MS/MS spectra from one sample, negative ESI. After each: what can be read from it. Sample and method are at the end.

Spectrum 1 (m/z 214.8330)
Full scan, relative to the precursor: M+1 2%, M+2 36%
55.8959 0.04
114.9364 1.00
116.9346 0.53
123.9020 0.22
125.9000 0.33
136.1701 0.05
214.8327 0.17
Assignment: Likely inorganic or metal-containing ion. Estimated probability 0.80. Observed at 64 s. CE 77.

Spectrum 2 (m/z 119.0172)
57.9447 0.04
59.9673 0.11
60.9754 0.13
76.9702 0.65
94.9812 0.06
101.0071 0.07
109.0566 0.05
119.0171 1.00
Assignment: Ion formula probably C4H7O2S-. Likely class: Sulfonyls. Estimated probability 0.51. The spectrum may be mixed. Observed at 63 s. CE 77.
Fragment ions: m/z 119.0171 C4H7O2S- (precursor); m/z 101.0071 C4H5OS-; m/z 76.9702 CHO2S-; m/z 60.9754 CHOS-

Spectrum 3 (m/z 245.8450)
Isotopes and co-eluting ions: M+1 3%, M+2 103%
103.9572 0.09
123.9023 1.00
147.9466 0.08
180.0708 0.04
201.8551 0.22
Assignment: Likely inorganic or metal-containing ion. Estimated probability 0.80. Observed at 64 s. CE 77.

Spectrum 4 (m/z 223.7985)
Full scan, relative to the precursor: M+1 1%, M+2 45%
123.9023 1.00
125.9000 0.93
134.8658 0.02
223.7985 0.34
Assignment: Likely inorganic or metal-containing ion. This scan alone may not settle the call. Estimated probability 0.78. Observed at 62 s. CE 77.

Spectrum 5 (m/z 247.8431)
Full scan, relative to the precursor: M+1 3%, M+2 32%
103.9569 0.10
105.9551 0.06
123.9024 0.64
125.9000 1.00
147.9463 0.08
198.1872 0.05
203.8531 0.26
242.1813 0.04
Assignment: Likely inorganic or metal-containing ion. Estimated probability 0.80. Observed at 64 s. CE 77.

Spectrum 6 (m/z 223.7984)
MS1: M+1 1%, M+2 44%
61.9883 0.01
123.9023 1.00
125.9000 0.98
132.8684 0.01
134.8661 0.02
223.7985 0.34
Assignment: Likely inorganic or metal-containing ion. This scan alone may not settle the call. Estimated probability 0.78. Observed at 68 s. CE 77.

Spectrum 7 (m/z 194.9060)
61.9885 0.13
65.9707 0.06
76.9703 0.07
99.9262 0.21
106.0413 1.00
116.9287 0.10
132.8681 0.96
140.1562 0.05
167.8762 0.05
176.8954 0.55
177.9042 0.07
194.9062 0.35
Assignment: Likely inorganic or metal-containing ion. Estimated probability 0.80. The spectrum may be mixed. Observed at 66 s. CE 77.

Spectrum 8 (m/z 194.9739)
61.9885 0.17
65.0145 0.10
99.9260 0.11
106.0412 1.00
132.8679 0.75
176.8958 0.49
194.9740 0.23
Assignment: Likely inorganic or metal-containing ion. This scan alone may not settle the call. Estimated probability 0.78. The spectrum may be mixed. Observed at 69 s. CE 77.

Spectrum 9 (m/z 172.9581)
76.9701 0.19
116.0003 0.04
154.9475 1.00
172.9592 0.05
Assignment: Ion formula probably C2H5O5S2-. This scan alone may not settle the call. Estimated probability 0.87. The spectrum may be mixed. Observed at 61 s. CE 77.
Fragment ions: m/z 172.9592 C2H5O5S2- (precursor); m/z 154.9475 C2H3O4S2-; m/z 76.9701 CHO2S-

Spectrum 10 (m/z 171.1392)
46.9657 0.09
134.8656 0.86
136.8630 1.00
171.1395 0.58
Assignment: Ion formula probably C10H19O2-. Some main peaks are unassigned, so the spectrum may be mixed. The spectrum may be mixed. Observed at 63 s. CE 77.

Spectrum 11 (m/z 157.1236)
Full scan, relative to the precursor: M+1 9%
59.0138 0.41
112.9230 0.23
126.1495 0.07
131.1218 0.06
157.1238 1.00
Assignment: Ion formula probably C9H17O2-. Estimated probability 0.83. Observed at 68 s. CE 77.
Fragment ions: m/z 157.1238 C9H17O2- (precursor); m/z 59.0138 C2H3O2-
Possible structures for C9H18O2 [M-H]- (probability): Heptyl acetate, CCCCCCCOC(C)=O (32%); something else (68%)

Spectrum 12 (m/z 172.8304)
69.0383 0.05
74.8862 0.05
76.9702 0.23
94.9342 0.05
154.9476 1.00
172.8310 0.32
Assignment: Likely inorganic or metal-containing ion. Estimated probability 0.65. The spectrum may be mixed. Observed at 62 s. CE 77.

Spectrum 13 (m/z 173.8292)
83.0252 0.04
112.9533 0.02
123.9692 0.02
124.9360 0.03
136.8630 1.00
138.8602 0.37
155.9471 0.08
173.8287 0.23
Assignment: Likely inorganic or metal-containing ion. Estimated probability 0.80. Observed at 65 s. CE 77.

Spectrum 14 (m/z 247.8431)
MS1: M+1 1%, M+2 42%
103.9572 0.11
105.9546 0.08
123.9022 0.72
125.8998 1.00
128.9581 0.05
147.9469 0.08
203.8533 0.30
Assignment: Likely inorganic or metal-containing ion. Estimated probability 0.80. Observed at 68 s. CE 77.

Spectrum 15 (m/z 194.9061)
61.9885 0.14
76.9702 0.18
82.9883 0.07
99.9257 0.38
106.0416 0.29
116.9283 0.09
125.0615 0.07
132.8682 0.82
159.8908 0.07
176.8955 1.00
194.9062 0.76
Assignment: Likely inorganic or metal-containing ion. Estimated probability 0.80. Observed at 62 s. CE 77.

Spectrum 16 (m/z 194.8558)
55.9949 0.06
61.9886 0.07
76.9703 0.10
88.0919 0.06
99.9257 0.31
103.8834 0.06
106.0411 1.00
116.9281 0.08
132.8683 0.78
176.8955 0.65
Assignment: Likely inorganic or metal-containing ion. This scan alone may not settle the call. Estimated probability 0.78. The spectrum may be mixed. Observed at 66 s. CE 77.

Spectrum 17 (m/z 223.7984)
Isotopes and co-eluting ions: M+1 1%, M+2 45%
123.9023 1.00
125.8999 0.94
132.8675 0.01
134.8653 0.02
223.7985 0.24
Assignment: Likely inorganic or metal-containing ion. This scan alone may not settle the call. Estimated probability 0.78. Observed at 65 s. CE 77.

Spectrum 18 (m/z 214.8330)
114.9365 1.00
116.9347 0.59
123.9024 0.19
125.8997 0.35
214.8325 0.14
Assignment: Likely inorganic or metal-containing ion. Estimated probability 0.80. Observed at 67 s. CE 77.

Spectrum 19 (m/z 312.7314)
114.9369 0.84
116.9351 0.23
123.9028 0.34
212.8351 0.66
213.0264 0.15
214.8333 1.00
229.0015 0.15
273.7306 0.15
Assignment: Likely inorganic or metal-containing ion. Estimated probability 0.80. Observed at 63 s. CE 77.

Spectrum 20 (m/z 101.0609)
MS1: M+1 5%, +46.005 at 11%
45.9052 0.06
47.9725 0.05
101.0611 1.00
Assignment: Ion formula C5H9O2-; adduct and structure open. This scan alone may not settle the call. Observed at 67 s. CE 77.

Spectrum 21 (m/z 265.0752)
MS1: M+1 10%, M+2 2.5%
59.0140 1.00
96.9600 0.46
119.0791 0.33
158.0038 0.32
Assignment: Likely formula C10H18O6S ([M-H]-, ion C10H17O6S-). Estimated probability 0.76. Observed at 67 s. CE 77.
Fragment ions: m/z 158.0038 C6H6O3S-•; m/z 96.9600 HO4S-; m/z 59.0140 C2H3O2-

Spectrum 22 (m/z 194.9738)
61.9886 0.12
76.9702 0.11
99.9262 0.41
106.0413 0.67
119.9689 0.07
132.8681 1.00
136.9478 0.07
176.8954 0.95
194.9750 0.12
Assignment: Likely inorganic or metal-containing ion. Estimated probability 0.80. The spectrum may be mixed. Observed at 65 s. CE 77.

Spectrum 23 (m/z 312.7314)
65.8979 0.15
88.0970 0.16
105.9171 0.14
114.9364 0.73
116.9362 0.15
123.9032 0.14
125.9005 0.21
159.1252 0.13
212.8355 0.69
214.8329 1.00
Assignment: Likely inorganic or metal-containing ion. Estimated probability 0.80. Observed at 67 s. CE 77.

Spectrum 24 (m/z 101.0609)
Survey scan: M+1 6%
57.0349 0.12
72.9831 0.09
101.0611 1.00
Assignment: Likely formula C5H10O2 ([M-H]-, ion C5H9O2-). This scan alone may not settle the call. Estimated probability 0.75. Observed at 63 s. CE 77.
Fragment ions: m/z 101.0611 C5H9O2- (precursor); m/z 57.0349 C3H5O-
Possible structures for C5H10O2 [M-H]- (probability): 2-methylcyclobutane-1,1-diol, CC1CCC1(O)O (31%); Ethyl propionate, CCOC(=O)CC (6%); something else (63%)

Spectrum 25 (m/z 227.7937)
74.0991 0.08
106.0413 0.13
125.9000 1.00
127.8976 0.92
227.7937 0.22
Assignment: Likely inorganic or metal-containing ion. This scan alone may not settle the call. Estimated probability 0.78. Observed at 64 s. CE 77.

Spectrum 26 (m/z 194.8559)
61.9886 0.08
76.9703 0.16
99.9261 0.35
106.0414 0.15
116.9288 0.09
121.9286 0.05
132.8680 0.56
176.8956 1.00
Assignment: Likely inorganic or metal-containing ion. Estimated probability 0.80. The spectrum may be mixed. Observed at 61 s. CE 77.

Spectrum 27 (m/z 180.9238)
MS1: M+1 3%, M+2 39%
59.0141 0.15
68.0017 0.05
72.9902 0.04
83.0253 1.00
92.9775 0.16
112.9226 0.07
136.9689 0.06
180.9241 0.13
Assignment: Unknown. Observed at 62 s. CE 77.

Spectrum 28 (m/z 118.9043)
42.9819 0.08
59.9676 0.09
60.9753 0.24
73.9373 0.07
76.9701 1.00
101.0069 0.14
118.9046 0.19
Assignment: Likely inorganic or metal-containing ion. Estimated probability 0.80. Observed at 64 s. CE 77.

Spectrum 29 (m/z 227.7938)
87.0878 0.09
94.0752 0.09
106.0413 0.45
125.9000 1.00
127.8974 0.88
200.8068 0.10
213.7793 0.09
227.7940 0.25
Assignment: Likely inorganic or metal-containing ion. Estimated probability 0.80. Observed at 67 s. CE 77.

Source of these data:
Instrument: Thermo Orbitrap Exploris 240
This injection: run type: blank; material: Bacterial cells
Study: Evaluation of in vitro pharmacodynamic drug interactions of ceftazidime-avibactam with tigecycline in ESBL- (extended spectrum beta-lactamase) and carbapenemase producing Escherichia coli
